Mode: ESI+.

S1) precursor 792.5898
strong (>30%): 184.0317
medium (5-30%): 651.5551 732.5727 [C44H79NO5P+ (loss of C2H4O2)] 733.5970
-> Probably PC 38:4, C46H84NO8P, as [M+H-H2O]+. RT 19.5 min.

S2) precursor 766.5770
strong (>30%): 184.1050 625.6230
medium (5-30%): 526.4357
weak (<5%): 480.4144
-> Best ion formula, uncertain: C44H81NO7P+. A better scan would help confirm this. Much of the strong signal is not assigned to this ion. RT 19.6 min.

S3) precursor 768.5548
strong (>30%): 184.0509 708.5605
medium (5-30%): 584.5785 [C40H74NO+] 627.5659 709.5446 [C41H76NO6P+•]
weak (<5%): 585.5191 599.5530 707.5447 750.6013 751.5704
-> Best ion formula, uncertain: C43H79NO8P+. RT 17.8 min.

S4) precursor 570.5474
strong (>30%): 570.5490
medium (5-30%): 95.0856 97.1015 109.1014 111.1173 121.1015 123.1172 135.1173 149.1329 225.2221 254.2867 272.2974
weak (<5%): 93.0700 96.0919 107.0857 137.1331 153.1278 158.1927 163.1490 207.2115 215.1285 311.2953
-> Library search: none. No formula scored well. By mass alone: 163.1490 C12H19+, 153.1278 C10H17O+, 149.1329 C11H17+, 137.1331 C10H17+, 135.1173 C10H15+, 123.1172 C9H15+, 121.1015 C9H13+, 111.1173 C8H15+, 109.1014 C8H13+, 107.0857 C8H11+, 97.1015 C7H13+, 95.0856 C7H11+, 93.0700 C7H9+. RT 19.8 min.

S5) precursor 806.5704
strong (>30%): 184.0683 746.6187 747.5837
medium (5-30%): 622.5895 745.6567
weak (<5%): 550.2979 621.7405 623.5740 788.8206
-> Composition C46H81NO8P+; not identified further. Much of the strong signal is not assigned to this ion. RT 18.5 min.

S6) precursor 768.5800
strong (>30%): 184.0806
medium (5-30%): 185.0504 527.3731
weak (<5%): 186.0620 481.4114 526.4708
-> Best ion formula, uncertain: C44H81NO7P+. The selected precursor is its M+2 isotope peak. RT 19.6 min.

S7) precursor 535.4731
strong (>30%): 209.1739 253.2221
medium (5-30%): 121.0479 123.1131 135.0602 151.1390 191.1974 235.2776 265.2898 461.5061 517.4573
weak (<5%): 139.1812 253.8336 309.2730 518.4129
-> Composition C34H63O4+; not identified further. A better scan would help confirm this. RT 18.0 min.

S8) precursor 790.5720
strong (>30%): 146.9823 [C2H5NaO4P+] 607.5081 731.5005 [C41H73NaO7P+ (loss of C3H9N)]
medium (5-30%): 585.5256 790.5747 [C44H82NNaO7P+ (precursor)]
weak (<5%): 608.5113 732.5050
-> Likely formula C44H82NO7P ([M+Na]+, ion C44H82NNaO7P+). Likely class: Glycerophospholipids. RT 19.9 min.

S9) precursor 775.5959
strong (>30%): 146.9822 570.5488 [C35H72NO4+] 592.5306 [C37H70NO4+]
medium (5-30%): 474.2983 [C24H45NO6P+] 716.5236 [C39H75NO8P+ (loss of C3H9N)] 775.5973 [C42H84N2O8P+ (precursor)]
weak (<5%): 184.0738 225.2221 272.2971 427.2231
-> Best ion formula, uncertain: C42H84N2O8P+. Likely class: Glycerophospholipids. A better scan would help confirm this. RT 19.3 min.

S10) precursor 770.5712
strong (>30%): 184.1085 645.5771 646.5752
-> Best ion formula, uncertain: C43H81NO8P+. RT 18.1 min.

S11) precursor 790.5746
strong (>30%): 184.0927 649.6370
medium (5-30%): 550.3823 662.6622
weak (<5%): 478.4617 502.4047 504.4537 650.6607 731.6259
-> Best ion formula, uncertain: C46H81NO7P+. A better scan would help confirm this. RT 19.2 min.

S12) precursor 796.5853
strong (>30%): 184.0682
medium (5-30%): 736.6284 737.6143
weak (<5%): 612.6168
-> Best ion formula, uncertain: C45H83NO8P+. A better scan would help confirm this. Much of the strong signal is not assigned to this ion. RT 19.6 min.

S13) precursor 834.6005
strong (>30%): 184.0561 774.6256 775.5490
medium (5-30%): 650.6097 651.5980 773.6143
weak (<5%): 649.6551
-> Best ion formula, uncertain: C48H85NO8P+. A better scan would help confirm this. RT 19.7 min.

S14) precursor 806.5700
strong (>30%): 146.9824 [C2H5NaO4P+] 623.5035 747.4960 [C41H73NaO8P+ (loss of C3H9N)] 806.5704 [C44H82NNaO8P+ (precursor)]
medium (5-30%): 601.5212 [C39H69O4+]
weak (<5%): 184.0741 465.2396
-> Probably PC 36:3, C44H82NO8P, as [M+Na]+. RT 19.1 min.

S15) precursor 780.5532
strong (>30%): 146.9823 [C2H5NaO4P+] 575.5051 [C37H67O4+] 597.4869
medium (5-30%): 184.0740 465.2392 [C23H39NaO6P+] 721.4803 [C39H71NaO8P+ (loss of C3H9N)] 780.5540 [C42H80NNaO8P+ (precursor)]
weak (<5%): 95.0856 263.2378 441.2388 576.5090 598.4929
-> Likely formula C42H80NO8P ([M+Na]+, ion C42H80NNaO8P+). Likely class: Glycerophospholipids. RT 19.2 min.

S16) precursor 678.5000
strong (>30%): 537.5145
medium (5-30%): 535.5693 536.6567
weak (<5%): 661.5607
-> Reads as inorganic or metal-containing ion. RT 18.0 min.

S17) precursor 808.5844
strong (>30%): 184.0608 [C8H10NO4+] 748.6155
medium (5-30%): 624.6022 747.8049 749.5961
-> Best ion formula, uncertain: C46H83NO8P+. A better scan would help confirm this. RT 19.5 min.

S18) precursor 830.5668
strong (>30%): 146.9823 [C2H5NaO4P+] 647.5027
medium (5-30%): 625.5211 [C41H69O4+] 771.4960 [C43H73NaO8P+ (loss of C3H9N)]
weak (<5%): 339.2905 489.2390 515.2547 830.5710 [C46H82NNaO8P+ (precursor)]
-> Likely formula C46H82NO8P ([M+Na]+, ion C46H82NNaO8P+). Likely class: Glycerophospholipids. RT 18.8 min.

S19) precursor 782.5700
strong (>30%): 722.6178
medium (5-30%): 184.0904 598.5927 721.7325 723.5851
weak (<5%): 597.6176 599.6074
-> Best ion formula, uncertain: C44H81NO8P+. A better scan would help confirm this. Much of the strong signal is not assigned to this ion. RT 19.0 min.

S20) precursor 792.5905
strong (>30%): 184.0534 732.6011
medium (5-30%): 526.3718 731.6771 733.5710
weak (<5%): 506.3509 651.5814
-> Best ion formula, uncertain: C46H83NO7P+. A better scan would help confirm this. RT 19.9 min.

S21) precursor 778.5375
strong (>30%): 146.9823 [C2H5NaO4P+] 595.4717
medium (5-30%): 184.0740 463.2232 [C23H37NaO6P+] 573.4893 [C37H65O4+] 719.4644 [C39H69NaO8P+ (loss of C3H9N)] 778.5375 [C42H78NNaO8P+ (precursor)]
weak (<5%): 313.2750
-> Best ion formula, uncertain: C42H78NNaO8P+. Likely class: Glycerophospholipids. RT 17.9 min.

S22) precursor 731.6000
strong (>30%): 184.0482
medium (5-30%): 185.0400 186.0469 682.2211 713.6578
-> Best ion formula, uncertain: C41H82N2O6P+. The selected precursor is its M+2 isotope peak. RT 18.6 min.

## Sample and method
Acquired on: LTQ Velos ETD
Run type: pooled QC
Method: LC-MS/MS lipidomics positive mode
Study: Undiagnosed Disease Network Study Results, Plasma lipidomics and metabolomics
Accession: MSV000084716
